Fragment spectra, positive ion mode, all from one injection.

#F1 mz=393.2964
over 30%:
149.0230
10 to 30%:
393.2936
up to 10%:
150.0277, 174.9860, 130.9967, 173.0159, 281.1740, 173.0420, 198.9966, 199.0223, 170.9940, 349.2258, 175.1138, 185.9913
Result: Ion formula probably C22H42NaO4+. A better scan would help confirm this. Elutes at 19.0 min.

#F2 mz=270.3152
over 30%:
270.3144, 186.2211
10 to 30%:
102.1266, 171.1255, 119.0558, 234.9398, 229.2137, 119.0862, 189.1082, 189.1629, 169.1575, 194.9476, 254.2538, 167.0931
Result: Main product ions: 186.2211 C12H28N+, 102.1266 C6H16N+. Ion formula probably C18H40N+. Elutes at 18.2 min.

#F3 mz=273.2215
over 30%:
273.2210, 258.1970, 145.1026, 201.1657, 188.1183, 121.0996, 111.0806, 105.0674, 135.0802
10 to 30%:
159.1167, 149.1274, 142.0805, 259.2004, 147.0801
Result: Ion formula probably C19H29O+. Elutes at 19.0 min.
Chance of each structure for C19H28O [M+H]+: 0.11 C=C(C=CC1C(C)=CCCC1(C)C)CC=CC=CCO; 0.09 CC(C=CC1=C(C)CCCC1(C)C)=CC=CC=CCO; 0.06 C=C(C=CC1=C(C)CCCC1(C)C)CC=CC=CCO; 0.74 none of these

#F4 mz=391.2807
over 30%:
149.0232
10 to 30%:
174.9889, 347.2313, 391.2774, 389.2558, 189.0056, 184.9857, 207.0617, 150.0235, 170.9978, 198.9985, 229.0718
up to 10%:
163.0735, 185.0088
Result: Ion formula probably C24H39O4+. A better scan would help confirm this. Much of the strong signal is not assigned to this ion. Elutes at 15.1 min.

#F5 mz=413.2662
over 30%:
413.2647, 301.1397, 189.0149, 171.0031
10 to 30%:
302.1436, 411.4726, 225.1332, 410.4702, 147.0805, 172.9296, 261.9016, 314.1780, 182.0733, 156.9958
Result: Fragment formulas: 301.1397 C16H22NaO4+, 189.0149 C8H6NaO4+, 147.0805 C10H11O+. Tentatively Diisooctyl phthalate, CC(C)CCCCCOC(=O)c1ccccc1C(=O)OCCCCCC(C)C or a related isomer (C24H38O4, [M+Na]+). Elutes at 19.1 min.

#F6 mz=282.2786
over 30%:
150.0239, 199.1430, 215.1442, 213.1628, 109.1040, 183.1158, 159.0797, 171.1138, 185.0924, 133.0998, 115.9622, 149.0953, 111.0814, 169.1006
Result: Ion formula probably C18H36NO+. A better scan would help confirm this. Much of the strong signal is not assigned to this ion. Elutes at 18.9 min.

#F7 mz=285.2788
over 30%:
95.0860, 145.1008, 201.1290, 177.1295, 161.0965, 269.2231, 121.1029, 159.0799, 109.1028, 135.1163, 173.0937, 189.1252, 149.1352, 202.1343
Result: Peaks explained: 121.1029 C9H13+, 109.1028 C8H13+, 95.0860 C7H11+. Ion formula probably C18H37O2+. Elutes at 14.8 min.

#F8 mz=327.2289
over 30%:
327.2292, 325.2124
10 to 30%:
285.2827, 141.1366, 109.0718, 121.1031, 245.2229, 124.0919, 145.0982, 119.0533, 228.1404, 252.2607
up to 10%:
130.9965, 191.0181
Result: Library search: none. No confident formula. Low-mass fragments fit 121.1031 C9H13+. Elutes at 18.6 min.

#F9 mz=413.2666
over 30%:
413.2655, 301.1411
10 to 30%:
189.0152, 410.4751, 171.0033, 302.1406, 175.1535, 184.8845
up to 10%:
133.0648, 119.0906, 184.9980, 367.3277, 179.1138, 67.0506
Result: Tentatively Diisooctyl phthalate, CC(C)CCCCCOC(=O)c1ccccc1C(=O)OCCCCCC(C)C or a related isomer (C24H38O4, [M+Na]+). Elutes at 15.0 min.

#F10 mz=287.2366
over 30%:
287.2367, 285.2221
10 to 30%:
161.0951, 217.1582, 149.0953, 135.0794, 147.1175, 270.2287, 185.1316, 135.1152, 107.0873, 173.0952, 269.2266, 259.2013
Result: Fragment formulas: 217.1582 C15H21O+, 161.0951 C11H13O+. Ion formula C20H31O+; adduct and structure open. Elutes at 18.9 min.

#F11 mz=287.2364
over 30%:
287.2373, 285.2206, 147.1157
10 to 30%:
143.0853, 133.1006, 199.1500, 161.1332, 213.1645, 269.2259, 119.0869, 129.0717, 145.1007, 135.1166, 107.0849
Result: Assigned ions: 199.1500 C15H19+, 147.1157 C11H15+, 143.0853 C11H11+, 133.1006 C10H13+. Ion formula C20H31O+; adduct and structure open. Elutes at 14.9 min.

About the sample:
Acquired on: maXis
Run type: blank
Dataset: Cave Bacteria Metabolic Profiling
